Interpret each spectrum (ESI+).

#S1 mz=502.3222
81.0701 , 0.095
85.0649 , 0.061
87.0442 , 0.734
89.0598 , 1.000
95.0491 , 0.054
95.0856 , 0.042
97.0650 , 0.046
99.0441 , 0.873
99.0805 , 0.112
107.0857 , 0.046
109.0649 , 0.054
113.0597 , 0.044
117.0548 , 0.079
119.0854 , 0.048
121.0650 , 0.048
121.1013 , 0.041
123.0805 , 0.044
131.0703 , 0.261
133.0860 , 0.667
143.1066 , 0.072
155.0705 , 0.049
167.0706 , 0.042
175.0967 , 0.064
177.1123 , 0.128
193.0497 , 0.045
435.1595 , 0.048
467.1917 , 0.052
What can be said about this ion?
Low-mass fragments fit 99.0441 C5H7O2+, 89.0598 C4H9O2+, 87.0442 C4H7O2+. Formula candidates: C22H48NO11+ 0.47. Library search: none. tR 428 s.

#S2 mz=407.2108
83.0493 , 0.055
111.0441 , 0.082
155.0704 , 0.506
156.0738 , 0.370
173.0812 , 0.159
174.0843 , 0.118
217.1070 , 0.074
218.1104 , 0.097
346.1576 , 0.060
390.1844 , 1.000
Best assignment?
Precursor loses NH3 to 390.1844. Best ion formula, uncertain: C18H32NO9+. The selected precursor is its M+1 isotope peak. tR 460 s.

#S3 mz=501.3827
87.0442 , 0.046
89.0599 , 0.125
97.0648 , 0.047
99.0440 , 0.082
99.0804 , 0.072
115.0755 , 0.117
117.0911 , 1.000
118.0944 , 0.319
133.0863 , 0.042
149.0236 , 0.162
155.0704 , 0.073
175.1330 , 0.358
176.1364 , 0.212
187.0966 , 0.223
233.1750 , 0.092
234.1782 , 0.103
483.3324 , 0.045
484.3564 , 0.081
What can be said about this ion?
[M+NH4]+ of C24H50O9; a weak lead is PPG (8), CC(O)COC(C)COC(C)COC(C)COC(C)COC(C)COC(C)COC(C)CO or something close to it. Likely class: Organooxygen compounds. The selected precursor is its M+1 isotope peak. tR 474 s.

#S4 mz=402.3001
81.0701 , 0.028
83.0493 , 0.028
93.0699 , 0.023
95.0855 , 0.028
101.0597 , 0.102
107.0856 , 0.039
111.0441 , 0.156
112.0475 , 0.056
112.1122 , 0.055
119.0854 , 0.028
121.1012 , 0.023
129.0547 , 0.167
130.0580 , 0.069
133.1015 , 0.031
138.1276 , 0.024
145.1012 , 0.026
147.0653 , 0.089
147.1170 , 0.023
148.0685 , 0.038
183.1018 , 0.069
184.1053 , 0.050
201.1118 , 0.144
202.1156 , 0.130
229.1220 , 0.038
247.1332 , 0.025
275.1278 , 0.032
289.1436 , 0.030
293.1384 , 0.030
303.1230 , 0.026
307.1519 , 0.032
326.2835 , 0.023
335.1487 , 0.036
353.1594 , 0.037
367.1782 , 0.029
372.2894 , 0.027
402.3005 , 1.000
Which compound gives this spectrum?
Precursor loses CH2O to 372.2894. Best ion formula, uncertain: C25H40NO3+. A better scan would help confirm this. tR 476 s.

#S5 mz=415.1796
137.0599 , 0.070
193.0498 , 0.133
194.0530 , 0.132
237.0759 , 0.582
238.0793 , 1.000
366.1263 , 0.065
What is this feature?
Low-mass fragments fit 137.0599 C8H9O2+. Formula candidates: C17H33N2NaO4PS+ 0.10. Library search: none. tR 486 s.

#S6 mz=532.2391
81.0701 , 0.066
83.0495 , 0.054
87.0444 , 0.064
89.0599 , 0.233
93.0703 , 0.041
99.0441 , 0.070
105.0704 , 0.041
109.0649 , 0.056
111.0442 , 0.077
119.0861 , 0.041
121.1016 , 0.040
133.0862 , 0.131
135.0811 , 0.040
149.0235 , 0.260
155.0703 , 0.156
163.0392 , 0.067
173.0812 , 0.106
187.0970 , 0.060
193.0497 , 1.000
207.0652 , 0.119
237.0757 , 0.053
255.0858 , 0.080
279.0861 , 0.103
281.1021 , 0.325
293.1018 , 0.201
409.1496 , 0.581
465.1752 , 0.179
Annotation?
Best ion formula, uncertain: C24H38NO12+. tR 500 s.

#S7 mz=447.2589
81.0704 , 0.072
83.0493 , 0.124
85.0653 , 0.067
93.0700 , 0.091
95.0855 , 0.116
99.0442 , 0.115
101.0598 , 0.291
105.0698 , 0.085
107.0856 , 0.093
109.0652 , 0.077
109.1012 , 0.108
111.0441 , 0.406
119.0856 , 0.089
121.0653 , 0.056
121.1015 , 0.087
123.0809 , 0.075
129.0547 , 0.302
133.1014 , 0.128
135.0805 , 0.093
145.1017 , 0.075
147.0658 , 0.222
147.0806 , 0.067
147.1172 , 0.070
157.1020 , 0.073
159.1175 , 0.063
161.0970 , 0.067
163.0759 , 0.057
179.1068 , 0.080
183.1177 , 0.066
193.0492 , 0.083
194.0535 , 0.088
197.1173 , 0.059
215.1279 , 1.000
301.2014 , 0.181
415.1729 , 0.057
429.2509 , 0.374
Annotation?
Precursor loses C6H10O4 to 301.2014. Assigned ions: 215.1279 C11H19O4+, 129.0547 C6H9O3+, 111.0441 C6H7O2+. C22H39O9+; most likely C22H38O9 as [M+H]+. No structure assigned. tR 541 s.
Candidates for C22H38O9 [M+H]+, with the chance of each: CC(C)(COCC(C)(C)COC(=O)CCCCC(=O)O)COC(=O)CCCCC(=O)O (in silico): 0.14 | CC(C)(CCOC(=O)CCCCC(=O)O)OCCC(C)(C)OC(=O)CCCCC(=O)O: 0.05 | not listed: 0.81

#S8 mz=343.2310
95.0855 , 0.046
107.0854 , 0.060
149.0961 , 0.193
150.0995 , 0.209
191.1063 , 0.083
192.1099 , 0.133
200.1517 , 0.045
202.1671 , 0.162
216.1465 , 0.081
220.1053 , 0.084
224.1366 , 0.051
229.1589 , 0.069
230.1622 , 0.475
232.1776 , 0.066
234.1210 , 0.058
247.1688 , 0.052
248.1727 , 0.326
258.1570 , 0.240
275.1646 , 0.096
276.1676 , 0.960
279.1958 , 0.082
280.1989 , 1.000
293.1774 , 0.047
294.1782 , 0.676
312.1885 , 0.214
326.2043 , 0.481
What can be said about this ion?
Precursor loses NH3 to 326.2043, CH5N to 312.1885. Best ion formula, uncertain: C18H32NO5+. The selected precursor is its M+1 isotope peak. tR 606 s.

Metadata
Source given for the study: environmental samples
Instrument: Q Exactive
Preparation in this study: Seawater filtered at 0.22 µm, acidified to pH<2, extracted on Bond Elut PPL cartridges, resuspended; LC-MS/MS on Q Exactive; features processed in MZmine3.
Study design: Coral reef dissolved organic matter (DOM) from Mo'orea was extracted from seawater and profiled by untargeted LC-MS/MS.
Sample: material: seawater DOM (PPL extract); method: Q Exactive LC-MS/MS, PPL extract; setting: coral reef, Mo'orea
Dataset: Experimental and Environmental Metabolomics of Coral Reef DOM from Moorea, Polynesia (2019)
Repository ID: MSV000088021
